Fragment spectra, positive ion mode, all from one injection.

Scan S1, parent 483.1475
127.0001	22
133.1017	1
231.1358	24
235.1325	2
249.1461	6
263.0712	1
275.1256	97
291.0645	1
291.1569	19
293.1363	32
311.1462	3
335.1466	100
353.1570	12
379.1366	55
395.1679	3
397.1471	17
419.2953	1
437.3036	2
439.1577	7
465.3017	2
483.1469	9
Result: C20H28NaO12+; most likely C20H28O12 as [M+Na]+. No structure assigned. (p = 0.98). Retention time: 631 s.
Peak formulas, by exact mass: 127.0001 C3H4NaO4+; 231.1358 C13H20NaO2+; 249.1461 C13H22NaO3+; 275.1256 C14H20NaO4+; 291.1569 C15H24NaO4+ (C5H4O8 lost); 353.1570 C16H26NaO7+ (C4H2O5 lost); 379.1366 C19H23O8+ (CH5NaO4 lost); 397.1471 C19H25O9+ (CH3NaO3 lost); 483.1469 precursor

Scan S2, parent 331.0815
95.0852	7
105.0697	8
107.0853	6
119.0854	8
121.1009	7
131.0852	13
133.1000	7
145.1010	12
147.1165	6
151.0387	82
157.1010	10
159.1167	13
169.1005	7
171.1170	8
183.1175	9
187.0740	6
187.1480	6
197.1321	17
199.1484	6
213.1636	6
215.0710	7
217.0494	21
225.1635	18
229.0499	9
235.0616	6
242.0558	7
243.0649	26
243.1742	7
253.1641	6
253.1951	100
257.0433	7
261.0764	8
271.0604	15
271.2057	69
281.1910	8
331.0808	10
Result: Ion formula C17H15O7+; adduct and structure open. Retention time: 631 s.

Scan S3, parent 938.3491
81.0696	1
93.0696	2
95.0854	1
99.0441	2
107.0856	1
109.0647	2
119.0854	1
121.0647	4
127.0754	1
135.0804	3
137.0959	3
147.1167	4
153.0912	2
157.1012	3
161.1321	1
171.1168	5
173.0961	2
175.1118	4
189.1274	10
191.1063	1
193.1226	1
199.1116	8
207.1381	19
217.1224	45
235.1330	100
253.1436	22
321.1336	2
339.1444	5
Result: Tentative composition C40H60NO24+. This ion alone may not settle the call. (p = 0.69). Retention time: 633 s.
Peak formulas, by exact mass: 147.1167 C11H15+; 171.1168 C13H15+; 175.1118 C12H15O+; 189.1274 C13H17O+; 199.1116 C14H15O+; 207.1381 C13H19O2+; 217.1224 C14H17O2+; 235.1330 C14H19O3+; 253.1436 C14H21O4+

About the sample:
Species: Sorghum bicolor
MS platform: Orbitrap Fusion
This injection: strain: accession PI29; material: root; method: HSS T3 reversed-phase LC, positive ESI, Orbitrap Fusion
Project: Sorghum Root Metabolomics
Keywords: Sorghum, root, plant
